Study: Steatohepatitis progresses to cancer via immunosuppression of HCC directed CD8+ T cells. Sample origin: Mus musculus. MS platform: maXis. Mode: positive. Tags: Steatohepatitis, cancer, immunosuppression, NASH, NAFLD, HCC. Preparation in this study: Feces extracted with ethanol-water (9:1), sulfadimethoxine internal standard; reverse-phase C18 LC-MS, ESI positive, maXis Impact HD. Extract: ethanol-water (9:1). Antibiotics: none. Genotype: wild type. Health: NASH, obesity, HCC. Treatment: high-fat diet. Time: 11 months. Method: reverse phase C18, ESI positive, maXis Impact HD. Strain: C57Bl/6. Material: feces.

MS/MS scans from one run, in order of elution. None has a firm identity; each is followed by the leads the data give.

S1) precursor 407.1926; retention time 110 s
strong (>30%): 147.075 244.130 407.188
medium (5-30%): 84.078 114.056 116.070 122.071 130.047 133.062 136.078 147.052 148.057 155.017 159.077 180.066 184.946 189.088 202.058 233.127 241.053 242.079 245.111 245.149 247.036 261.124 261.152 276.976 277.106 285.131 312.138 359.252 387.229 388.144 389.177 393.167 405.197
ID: Ion formula probably C19H27N4O6+. (p = 0.53).
Chance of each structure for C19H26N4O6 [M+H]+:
Tyr-Pro-Gln, NC(=O)CCC(NC(=O)C1CCCN1C(=O)C(N)Cc1ccc(O)cc1)C(=O)O (0.21)
not listed (0.79)

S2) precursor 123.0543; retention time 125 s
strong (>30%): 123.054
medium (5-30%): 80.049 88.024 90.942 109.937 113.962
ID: Ion formula probably C6H7N2O+. A better scan would help confirm this.

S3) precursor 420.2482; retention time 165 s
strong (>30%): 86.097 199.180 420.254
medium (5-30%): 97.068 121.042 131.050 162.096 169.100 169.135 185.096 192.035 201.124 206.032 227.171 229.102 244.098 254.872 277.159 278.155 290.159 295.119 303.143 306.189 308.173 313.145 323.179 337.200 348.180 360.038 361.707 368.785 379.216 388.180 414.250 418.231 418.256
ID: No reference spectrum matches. No formula scored well.

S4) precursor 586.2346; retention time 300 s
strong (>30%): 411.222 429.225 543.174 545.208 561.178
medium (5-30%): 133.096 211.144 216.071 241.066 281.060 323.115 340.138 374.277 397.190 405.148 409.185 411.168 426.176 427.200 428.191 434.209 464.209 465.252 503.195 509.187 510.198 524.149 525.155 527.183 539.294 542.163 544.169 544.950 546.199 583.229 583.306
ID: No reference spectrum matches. No formula scored well. Low-mass fragments fit 133.096 C5H13N2O2+.

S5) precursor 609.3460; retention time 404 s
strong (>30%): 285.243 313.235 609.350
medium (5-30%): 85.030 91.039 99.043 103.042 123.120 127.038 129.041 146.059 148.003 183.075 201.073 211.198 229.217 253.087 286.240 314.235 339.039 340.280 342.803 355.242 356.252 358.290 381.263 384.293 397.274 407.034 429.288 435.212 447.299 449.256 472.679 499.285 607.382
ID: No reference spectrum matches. No formula scored well. Neutral losses: C12H20O10 to 285.243. Low-mass fragments fit 91.039 C3H7O3+.

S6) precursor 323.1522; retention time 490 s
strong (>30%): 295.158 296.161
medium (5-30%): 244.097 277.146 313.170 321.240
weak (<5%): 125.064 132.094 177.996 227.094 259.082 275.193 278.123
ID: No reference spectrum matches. No formula scored well. Neutral losses: CO to 295.158, CH2O2 to 277.146.

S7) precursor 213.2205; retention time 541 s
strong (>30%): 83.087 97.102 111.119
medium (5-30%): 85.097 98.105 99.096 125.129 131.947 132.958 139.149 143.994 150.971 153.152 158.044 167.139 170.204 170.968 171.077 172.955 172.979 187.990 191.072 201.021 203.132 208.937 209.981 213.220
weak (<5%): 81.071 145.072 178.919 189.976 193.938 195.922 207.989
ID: Ion C14H29O+, likely [M+H]+ of C14H28O; structure open.

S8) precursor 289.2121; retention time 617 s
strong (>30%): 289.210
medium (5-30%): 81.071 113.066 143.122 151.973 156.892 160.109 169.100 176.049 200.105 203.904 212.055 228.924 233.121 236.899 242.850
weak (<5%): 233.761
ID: Composition C17H30NaO2+; not identified further. This ion alone may not settle the call.

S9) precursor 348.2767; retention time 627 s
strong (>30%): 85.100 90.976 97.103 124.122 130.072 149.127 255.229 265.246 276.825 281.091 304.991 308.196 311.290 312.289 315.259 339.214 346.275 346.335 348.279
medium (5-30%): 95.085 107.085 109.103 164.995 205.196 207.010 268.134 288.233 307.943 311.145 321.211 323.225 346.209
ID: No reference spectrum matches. No formula scored well. Low-mass fragments fit 107.085 C8H11+, 95.085 C7H11+, 85.100 C6H13+.

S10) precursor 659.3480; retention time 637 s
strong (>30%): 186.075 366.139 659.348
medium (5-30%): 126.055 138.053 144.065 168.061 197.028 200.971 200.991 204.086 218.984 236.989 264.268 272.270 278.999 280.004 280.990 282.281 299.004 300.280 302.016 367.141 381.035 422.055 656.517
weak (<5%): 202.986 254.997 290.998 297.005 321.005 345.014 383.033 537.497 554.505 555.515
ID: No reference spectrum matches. No formula scored well. Low-mass fragments fit 144.065 C6H10NO3+, 126.055 C6H8NO2+.

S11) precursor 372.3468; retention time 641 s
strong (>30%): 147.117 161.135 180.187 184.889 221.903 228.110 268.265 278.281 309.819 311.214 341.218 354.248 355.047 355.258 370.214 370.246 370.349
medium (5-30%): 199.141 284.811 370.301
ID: Ion formula probably C22H46NO3+. Much of the strong signal is not assigned to this ion.

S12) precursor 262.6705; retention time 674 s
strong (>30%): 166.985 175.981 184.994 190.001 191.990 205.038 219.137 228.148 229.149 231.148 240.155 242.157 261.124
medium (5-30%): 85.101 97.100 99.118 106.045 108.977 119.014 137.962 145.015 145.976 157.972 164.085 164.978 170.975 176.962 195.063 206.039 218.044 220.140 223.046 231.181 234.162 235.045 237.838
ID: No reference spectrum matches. No formula scored well.

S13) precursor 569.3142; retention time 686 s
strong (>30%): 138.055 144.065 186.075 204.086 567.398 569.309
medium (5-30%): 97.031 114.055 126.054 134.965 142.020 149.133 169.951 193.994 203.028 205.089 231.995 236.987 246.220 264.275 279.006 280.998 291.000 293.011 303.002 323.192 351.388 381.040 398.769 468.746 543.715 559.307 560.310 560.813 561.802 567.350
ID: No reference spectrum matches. No formula scored well. Low-mass fragments fit 144.065 C6H10NO3+, 138.055 C7H8NO2+, 114.055 C5H8NO2+.

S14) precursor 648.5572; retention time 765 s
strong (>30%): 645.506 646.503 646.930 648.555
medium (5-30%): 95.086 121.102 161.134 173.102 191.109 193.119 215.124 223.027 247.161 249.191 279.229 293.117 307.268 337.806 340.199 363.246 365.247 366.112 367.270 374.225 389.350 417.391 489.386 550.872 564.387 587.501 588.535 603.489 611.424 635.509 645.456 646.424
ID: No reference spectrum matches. No formula scored well. Low-mass fragments fit 121.102 C9H13+, 95.086 C7H11+.
